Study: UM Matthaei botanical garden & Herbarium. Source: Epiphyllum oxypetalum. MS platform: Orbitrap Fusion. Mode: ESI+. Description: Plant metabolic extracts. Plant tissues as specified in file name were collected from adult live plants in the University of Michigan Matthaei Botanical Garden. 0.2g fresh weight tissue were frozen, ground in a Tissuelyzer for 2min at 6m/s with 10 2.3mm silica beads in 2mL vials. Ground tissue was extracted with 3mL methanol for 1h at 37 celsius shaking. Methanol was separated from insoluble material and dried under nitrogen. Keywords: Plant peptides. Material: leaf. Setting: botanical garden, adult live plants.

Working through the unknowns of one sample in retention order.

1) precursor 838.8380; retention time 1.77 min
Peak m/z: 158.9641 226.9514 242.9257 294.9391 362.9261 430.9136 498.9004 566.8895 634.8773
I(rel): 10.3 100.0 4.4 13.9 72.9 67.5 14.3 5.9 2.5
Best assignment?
Likely salt cluster ion: C12H8O20F6Na11+. Confidence 0.89.

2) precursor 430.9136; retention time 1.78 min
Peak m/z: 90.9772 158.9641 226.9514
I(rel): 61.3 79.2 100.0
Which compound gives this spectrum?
Likely inorganic or metal-containing ion. Confidence 0.80.

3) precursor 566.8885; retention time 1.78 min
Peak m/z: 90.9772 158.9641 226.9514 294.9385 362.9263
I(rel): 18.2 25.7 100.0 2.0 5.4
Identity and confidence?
Likely inorganic or metal-containing ion. Confidence 0.80.

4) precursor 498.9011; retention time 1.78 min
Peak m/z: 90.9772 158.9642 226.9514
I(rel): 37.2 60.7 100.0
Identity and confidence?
Likely salt cluster ion: C7H3O10F6Na6+. Confidence 0.96.

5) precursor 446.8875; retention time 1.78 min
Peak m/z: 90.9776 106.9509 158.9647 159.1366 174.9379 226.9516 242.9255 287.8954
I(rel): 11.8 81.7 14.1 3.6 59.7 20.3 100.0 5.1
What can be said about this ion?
Likely inorganic or metal-containing ion. Confidence 0.80.

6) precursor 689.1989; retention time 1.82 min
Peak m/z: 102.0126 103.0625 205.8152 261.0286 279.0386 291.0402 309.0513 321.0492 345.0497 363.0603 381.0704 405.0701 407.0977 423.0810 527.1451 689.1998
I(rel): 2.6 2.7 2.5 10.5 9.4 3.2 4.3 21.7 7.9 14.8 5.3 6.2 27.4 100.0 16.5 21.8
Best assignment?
Neutral losses: C6H10O5 to 527.1451. Formula candidates: C35H33N2O13+ 0.09. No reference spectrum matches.

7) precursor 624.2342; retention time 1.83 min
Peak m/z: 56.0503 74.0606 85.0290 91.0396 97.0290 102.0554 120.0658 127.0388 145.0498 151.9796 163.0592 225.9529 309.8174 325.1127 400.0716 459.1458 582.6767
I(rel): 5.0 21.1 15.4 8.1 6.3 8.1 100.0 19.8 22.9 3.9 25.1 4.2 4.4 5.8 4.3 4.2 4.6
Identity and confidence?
Fragments with one fitting formula: 145.0498 C6H9O4+, 127.0388 C6H7O3+, 120.0658 C4H10NO3+, 85.0290 C4H5O2+, 74.0606 C3H8NO+. Formula candidates: C30H39N3NaO8S+ 0.12. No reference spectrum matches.

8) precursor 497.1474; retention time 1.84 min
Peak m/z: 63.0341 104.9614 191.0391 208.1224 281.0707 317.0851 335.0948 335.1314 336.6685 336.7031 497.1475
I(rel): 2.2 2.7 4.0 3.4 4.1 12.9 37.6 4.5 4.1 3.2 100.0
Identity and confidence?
Neutral losses: C6H10O5 to 335.0948, C6H12O6 to 317.0851. Fragment formulas: 335.1314 C12H24NaO9+, 335.0948 C11H20NaO10+, 317.0851 C11H18NaO9+. Best ion formula, uncertain: C17H30NaO15+. Confidence 0.86.
Ranked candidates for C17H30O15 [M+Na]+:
- OCC1OC(OC2C(O)C(CO)OC(O)C2OC2OCC(O)C(O)C2O)C(O)C(O)C1O (0.05)
- beta-Galp-(1->3)-Galp-(1->4)-Xylp, OCC1OC(OC2C(O)C(CO)OC(OC3COC(O)C(O)C3O)C2O)C(O)C(O)C1O (0.04)
- Galactopyranosyl-(1->3)-galactopyranosyl-(1->3)-arabinose, OCC1OC(OC2C(O)C(CO)OC(OC3C(O)COC(O)C3O)C2O)C(O)C(O)C1O (0.04)
- OCC1OC(OCC2OC(O)C(O)C(OC3OC(CO)C(O)C(O)C3O)C2O)C(O)C1O (0.03)
- other (0.84)

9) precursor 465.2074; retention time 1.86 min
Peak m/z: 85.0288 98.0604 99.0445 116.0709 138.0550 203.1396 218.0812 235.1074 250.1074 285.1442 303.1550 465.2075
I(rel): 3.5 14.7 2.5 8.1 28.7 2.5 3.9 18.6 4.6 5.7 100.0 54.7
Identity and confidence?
Neutral losses: C6H10O5 to 303.1550. Assigned ions: 303.1550 C13H23N2O6+, 285.1442 C13H21N2O5+, 235.1074 C12H15N2O3+, 138.0550 C7H8NO2+, 116.0709 C5H10NO2+, 98.0604 C5H8NO+. Tentatively COC1=C(NC(CCC(N)=O)COC2OC(CO)C(O)C(O)C2O)CC(O)(CO)CC1=O or a related isomer (C19H32N2O11, [M+H]+). Confidence 0.51.
Ranked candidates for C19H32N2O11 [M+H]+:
- COC1=C(NC(CCC(N)=O)COC2OC(CO)C(O)C(O)C2O)CC(O)(CO)CC1=O (0.26)
- COC1=C(NC(CCC(N)=O)COC2C(CO)OC(O)C(O)C2O)CC(O)(CO)CC1=O (0.13)
- other (0.61)

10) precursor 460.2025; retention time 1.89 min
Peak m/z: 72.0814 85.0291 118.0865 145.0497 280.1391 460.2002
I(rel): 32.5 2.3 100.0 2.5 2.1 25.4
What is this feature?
Best ion formula, uncertain: C17H34NO13+. Another ion of the same compound would help confirm this. Confidence 0.51.

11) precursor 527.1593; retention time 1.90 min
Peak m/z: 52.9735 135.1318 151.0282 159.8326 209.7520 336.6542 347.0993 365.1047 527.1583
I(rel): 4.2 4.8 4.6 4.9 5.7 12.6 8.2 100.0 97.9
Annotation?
Tentatively Melezitose, OCC1OC(OC2C(O)C(CO)OC2(CO)OC2OC(CO)C(O)C(O)C2O)C(O)C(O)C1O or a related isomer (C18H32O16, [M+Na]+). Confidence 0.52.
Ranked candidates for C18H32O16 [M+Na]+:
- Melezitose, OCC1OC(OC2C(O)C(CO)OC2(CO)OC2OC(CO)C(O)C(O)C2O)C(O)C(O)C1O (0.52)
- other (0.48)

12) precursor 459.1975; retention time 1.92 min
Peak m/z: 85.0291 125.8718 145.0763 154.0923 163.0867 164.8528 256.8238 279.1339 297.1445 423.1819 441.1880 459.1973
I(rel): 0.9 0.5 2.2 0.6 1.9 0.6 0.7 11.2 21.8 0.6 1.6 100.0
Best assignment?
Neutral losses: C6H10O5 to 297.1445, C6H12O6 to 279.1339. Formula candidates: C20H31N2O10+ 0.70; C21H27N6O6+ 0.13. If right, neutral C20H30N2O10, [M+H]+. Assuming C20H31N2O10+: fragment formulas: 297.1445 C14H21N2O5+, 279.1339 C14H19N2O4+. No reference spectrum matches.

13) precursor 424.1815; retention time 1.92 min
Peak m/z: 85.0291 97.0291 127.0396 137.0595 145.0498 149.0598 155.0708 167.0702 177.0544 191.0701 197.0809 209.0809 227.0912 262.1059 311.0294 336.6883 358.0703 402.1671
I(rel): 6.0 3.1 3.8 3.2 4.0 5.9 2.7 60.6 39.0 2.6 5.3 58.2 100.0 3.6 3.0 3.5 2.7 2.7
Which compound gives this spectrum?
Tentatively COc1cc(C(O)C(CO)OC2OC(CO)C(O)C(O)C2O)cc(OC)c1O or a related isomer (C17H26O11, [M+NH4]+). Confidence 0.51.
Ranked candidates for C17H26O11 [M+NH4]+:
- COc1cc(C(O)C(O)CO)cc(OC)c1OC1OC(CO)C(O)C(O)C1O (0.15)
- COc1cc(C(O)C(CO)OC2OC(CO)C(O)C(O)C2O)cc(OC)c1O (0.13)
- COc1cc(C(OC2OC(CO)C(O)C(O)C2O)C(O)CO)cc(OC)c1O (0.12)
- COc1cc(C(O)C(O)COC2OC(CO)C(O)C(O)C2O)cc(OC)c1O (0.03)
- other (0.57)

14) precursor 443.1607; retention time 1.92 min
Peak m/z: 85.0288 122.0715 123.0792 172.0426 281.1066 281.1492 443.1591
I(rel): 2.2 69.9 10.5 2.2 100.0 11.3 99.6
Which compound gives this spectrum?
Fragment formulas: 281.1492 C14H21N2O4+, 122.0715 C6H8N3+. Best ion formula, uncertain: C18H27N4O7S+. Confidence 0.67.
Ranked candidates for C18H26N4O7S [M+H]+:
- Cc1ncc(Cn2c(C)c(CCOC3OC(CO)C(O)C(O)C3O)sc2=O)c(N)n1 (in silico) (0.17)
- other (0.83)

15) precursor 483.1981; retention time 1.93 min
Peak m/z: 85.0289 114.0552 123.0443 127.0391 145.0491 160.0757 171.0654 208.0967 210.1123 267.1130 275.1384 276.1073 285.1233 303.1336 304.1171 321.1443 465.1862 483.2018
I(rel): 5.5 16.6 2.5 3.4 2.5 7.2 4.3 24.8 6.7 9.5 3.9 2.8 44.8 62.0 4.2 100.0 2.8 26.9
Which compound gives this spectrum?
Neutral losses: C6H10O5 to 321.1443, C6H12O6 to 303.1336. Ion C22H31N2O10+, likely [M+H]+ of C22H30N2O10; structure open. Confidence 0.71.

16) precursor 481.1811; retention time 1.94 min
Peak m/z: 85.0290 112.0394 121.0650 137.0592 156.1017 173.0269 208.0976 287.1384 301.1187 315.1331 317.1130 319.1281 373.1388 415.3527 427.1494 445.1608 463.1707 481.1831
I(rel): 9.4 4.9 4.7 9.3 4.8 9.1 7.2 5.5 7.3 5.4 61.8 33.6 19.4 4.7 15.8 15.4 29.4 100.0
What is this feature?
Neutral losses: H2O to 463.1707, 2 H2O to 445.1608, 3 H2O to 427.1494, C6H10O5 to 319.1281. Fragments with one fitting formula: 156.1017 C8H14NO2+, 121.0650 C8H9O+, 112.0394 C5H6NO2+, 85.0290 C4H5O2+. Formula candidates: C22H29N2O10+ 0.78. If right, neutral C22H28N2O10, [M+H]+. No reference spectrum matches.

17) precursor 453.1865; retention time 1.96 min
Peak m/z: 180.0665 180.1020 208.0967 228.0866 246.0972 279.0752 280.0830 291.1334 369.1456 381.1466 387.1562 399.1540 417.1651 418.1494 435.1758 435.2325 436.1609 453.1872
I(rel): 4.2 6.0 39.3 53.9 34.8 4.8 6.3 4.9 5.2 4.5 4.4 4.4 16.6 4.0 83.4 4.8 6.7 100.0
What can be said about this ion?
Neutral losses: H2O to 435.1758, 2 H2O to 417.1651. Best ion formula, uncertain: C21H29N2O9+. Confidence 0.52.

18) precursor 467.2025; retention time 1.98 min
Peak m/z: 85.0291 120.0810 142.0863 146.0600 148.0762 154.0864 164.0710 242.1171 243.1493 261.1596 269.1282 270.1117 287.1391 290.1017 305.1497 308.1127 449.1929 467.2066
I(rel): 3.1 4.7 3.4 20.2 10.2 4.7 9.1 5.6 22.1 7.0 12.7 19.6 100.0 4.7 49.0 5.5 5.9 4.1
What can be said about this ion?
Neutral losses: C6H10O5 to 305.1497, C6H12O6 to 287.1391. Main product ions: 305.1497 C16H21N2O4+, 287.1391 C16H19N2O3+, 243.1493 C15H19N2O+. Ion C22H31N2O9+, likely [M+H]+ of C22H30N2O9; structure open. Confidence 0.86.

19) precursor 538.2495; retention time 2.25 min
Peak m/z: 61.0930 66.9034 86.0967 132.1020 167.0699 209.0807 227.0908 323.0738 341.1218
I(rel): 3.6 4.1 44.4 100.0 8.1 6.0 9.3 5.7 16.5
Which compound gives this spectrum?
Fragments: 132.1020 C6H14NO2+, 86.0967 C5H12N+. Best ion formula, uncertain: C23H40NO13+. Confidence 0.77.

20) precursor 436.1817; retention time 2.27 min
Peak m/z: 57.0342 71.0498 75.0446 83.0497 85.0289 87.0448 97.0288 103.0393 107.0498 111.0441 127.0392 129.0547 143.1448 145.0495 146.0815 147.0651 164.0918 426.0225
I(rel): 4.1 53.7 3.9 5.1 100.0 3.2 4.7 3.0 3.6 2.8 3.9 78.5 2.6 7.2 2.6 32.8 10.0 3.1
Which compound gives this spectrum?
Fragments: 129.0547 C6H9O3+, 85.0289 C4H5O2+, 71.0498 C4H7O+. Tentatively CC1OC(OCC2OC(Oc3ccc(O)cc3)C(O)C(O)C2O)C(O)C(O)C1O or a related isomer (C18H26O11, [M+NH4]+). Confidence 0.50.
Ranked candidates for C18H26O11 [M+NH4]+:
- CC1OC(OCC2OC(Oc3ccc(O)cc3)C(O)C(O)C2O)C(O)C(O)C1O (0.21)
- other (0.79)

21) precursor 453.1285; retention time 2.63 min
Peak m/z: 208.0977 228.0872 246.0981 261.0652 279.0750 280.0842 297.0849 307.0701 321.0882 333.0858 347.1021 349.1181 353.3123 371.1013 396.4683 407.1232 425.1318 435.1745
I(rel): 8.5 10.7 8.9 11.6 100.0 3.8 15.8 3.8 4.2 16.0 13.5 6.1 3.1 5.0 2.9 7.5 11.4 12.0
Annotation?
Formula candidates: C23H21N2O8+ 0.61. If right, neutral C23H20N2O8, [M+H]+. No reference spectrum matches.

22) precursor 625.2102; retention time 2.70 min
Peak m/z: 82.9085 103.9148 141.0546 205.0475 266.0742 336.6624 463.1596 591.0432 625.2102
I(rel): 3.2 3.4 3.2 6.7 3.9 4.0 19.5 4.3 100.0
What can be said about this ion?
Assigned ions: 205.0475 C9H10NaO4+, 141.0546 C7H9O3+. Best ion formula, uncertain: C27H38NaO15+. Confidence 0.51.

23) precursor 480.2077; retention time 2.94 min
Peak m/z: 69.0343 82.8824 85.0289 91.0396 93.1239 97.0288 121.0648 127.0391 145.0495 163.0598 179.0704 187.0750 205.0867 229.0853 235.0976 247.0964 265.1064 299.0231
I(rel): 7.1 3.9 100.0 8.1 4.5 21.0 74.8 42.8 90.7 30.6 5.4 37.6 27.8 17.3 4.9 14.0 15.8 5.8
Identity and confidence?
Fragment formulas: 145.0495 C6H9O4+, 85.0289 C4H5O2+. Tentatively OCC1OC(OCCc2ccc(OC3OC(CO)C(O)C(O)C3O)cc2)C(O)C(O)C1O or a related isomer (C20H30O12, [M+NH4]+). Confidence 0.51.

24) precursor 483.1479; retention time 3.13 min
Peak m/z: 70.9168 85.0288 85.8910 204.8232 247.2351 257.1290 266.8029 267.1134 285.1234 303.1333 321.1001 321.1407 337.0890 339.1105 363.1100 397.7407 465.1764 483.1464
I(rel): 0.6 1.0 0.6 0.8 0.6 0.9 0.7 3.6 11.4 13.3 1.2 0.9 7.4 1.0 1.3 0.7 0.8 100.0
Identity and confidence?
Neutral losses: C6H10O4 to 337.0890. The ion is C20H28NaO12+. Another ion of the same compound would help confirm this.

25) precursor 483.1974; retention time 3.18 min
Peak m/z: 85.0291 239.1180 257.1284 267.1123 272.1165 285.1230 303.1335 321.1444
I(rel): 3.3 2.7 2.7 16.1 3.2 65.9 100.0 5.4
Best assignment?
Neutral losses: C6H12O6 to 303.1335. Ion C22H31N2O10+, likely [M+H]+ of C22H30N2O10; structure open. Confidence 0.76.
